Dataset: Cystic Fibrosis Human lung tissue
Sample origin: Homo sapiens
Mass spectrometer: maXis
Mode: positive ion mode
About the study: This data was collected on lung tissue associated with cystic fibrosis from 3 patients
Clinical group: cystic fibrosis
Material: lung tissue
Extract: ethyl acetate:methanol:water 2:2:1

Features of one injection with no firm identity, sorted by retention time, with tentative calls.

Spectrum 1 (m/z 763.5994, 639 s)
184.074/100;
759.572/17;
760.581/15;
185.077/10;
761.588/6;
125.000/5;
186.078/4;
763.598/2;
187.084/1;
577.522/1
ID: Best ion formula, uncertain: C41H84N2O8P+. Another ion of the same compound would help confirm this.

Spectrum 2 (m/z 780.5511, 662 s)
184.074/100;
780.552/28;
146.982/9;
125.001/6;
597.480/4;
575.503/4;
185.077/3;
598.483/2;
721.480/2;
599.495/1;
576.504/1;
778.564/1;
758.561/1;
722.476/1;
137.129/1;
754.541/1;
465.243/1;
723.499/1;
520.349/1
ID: Best ion formula, uncertain: C42H80NNaO8P+. Class: Glycerophospholipids.
Peaks: 146.982 C2H5NaO4P+; 780.552 precursor

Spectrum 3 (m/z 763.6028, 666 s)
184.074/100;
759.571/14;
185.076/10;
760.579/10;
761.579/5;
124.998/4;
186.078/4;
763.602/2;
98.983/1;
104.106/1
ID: Tentatively the lipid PC 34:0 (C42H84NO8P, [M+H]+). The selected precursor is its M+1 isotope peak.

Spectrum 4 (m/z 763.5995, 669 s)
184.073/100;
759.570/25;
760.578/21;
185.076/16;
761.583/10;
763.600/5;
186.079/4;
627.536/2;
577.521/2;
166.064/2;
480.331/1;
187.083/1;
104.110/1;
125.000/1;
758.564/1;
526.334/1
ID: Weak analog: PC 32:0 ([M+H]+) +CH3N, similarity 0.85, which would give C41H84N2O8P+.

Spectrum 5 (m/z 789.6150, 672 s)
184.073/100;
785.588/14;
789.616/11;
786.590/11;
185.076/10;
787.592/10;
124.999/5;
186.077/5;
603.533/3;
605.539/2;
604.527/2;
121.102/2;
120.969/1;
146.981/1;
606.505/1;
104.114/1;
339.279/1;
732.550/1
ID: Likely the lipid PC 36:1 (C44H86NO8P, [M+H]+). The selected precursor is its M+1 isotope peak.

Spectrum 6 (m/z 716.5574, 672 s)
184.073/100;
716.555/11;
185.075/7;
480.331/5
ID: Likely the lipid PC O-32:2 (C40H78NO7P, [M+H]+).

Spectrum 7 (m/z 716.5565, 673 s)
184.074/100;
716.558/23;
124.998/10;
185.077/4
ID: Likely the lipid PC O-32:2 (C40H78NO7P, [M+H]+).

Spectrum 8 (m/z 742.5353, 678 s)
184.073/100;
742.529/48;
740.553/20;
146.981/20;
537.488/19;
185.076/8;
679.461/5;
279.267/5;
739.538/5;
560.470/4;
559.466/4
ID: Best ion formula, uncertain: C39H78NNaO8P+. Class: Glycerophospholipids. A better scan would help confirm this.
Peaks: 146.981 C2H5NaO4P+; 742.529 precursor

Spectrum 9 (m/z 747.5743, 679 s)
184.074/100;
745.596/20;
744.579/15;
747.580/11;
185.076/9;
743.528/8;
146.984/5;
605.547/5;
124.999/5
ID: Likely the lipid PC 33:1 (C41H80NO8P, [M+H]+). The selected precursor is its M+1 isotope peak.

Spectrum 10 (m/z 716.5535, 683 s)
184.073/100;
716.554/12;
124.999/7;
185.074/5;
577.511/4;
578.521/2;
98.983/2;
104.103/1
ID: Ion C40H79NO7P+, likely [M+H]+ of C40H78NO7P; structure open. Class: Glycerophospholipids.

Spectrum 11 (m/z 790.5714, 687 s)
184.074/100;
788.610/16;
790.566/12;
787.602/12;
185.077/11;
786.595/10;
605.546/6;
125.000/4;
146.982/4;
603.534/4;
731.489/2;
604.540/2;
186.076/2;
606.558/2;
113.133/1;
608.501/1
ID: Ion C42H81NO10P+, likely [M+H]+ of C42H80NO10P; structure open. Class: Glycerophospholipids.

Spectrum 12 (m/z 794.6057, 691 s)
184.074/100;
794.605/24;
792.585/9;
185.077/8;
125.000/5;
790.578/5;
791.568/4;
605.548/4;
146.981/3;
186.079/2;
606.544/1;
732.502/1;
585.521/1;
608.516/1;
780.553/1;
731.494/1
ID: Best ion formula, uncertain: C46H85NO7P+. Class: Glycerophospholipids.

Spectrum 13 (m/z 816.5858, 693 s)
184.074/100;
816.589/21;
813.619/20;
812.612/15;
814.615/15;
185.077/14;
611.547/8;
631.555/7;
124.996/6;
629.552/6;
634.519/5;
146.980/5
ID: Tentatively the lipid PC 36:3;O2 (C44H82NO10P, [M+H]+).
Peaks: 629.552 C41H73O4+

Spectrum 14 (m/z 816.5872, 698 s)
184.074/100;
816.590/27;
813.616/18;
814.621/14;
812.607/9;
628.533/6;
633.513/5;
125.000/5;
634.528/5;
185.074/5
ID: Best ion formula, uncertain: C46H84NNaO7P+. A better scan would help confirm this.

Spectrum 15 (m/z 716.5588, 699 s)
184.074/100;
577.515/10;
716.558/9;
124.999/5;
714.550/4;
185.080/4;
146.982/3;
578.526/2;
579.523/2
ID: Ion C40H79NO7P+, likely [M+H]+ of C40H78NO7P; structure open. Class: Glycerophospholipids.

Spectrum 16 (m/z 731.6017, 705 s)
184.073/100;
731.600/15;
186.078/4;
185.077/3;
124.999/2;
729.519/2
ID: Composition C41H84N2O6P+; not identified further. Class: Sphingolipids. A better scan would help confirm this.

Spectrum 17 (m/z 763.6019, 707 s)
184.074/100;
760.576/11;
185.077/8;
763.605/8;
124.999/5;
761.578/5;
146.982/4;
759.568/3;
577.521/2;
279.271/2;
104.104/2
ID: Tentatively the lipid PC 34:0 (C42H84NO8P, [M+H]+). The selected precursor is its M+1 isotope peak.

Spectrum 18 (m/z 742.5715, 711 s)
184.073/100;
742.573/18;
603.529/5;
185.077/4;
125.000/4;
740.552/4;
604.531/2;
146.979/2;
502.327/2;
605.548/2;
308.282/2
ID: Best ion formula, uncertain: C42H81NO7P+. A better scan would help confirm this.

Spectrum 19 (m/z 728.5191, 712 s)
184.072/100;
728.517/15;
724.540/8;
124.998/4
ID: Likely the lipid PC 32:3 (C40H74NO8P, [M+H]+).

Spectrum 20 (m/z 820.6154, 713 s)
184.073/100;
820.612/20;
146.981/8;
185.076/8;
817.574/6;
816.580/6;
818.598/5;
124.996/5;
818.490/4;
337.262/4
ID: Best ion formula, uncertain: C48H87NO7P+. A better scan would help confirm this.

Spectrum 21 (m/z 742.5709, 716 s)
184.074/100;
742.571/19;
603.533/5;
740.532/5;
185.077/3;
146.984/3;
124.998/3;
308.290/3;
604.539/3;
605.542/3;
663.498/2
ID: Best ion formula, uncertain: C42H81NO7P+. A better scan would help confirm this.

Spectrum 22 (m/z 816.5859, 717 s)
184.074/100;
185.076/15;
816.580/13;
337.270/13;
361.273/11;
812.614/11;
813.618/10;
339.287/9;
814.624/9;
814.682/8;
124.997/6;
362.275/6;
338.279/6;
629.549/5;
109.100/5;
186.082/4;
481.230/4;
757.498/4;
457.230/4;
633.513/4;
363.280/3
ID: Best ion formula, uncertain: C44H83NO10P+. A better scan would help confirm this.
Peaks: 109.100 C8H13+; 338.279 C17H41NO3P+; 339.287 C21H39O3+; 361.273 C23H37O3+; 816.580 precursor
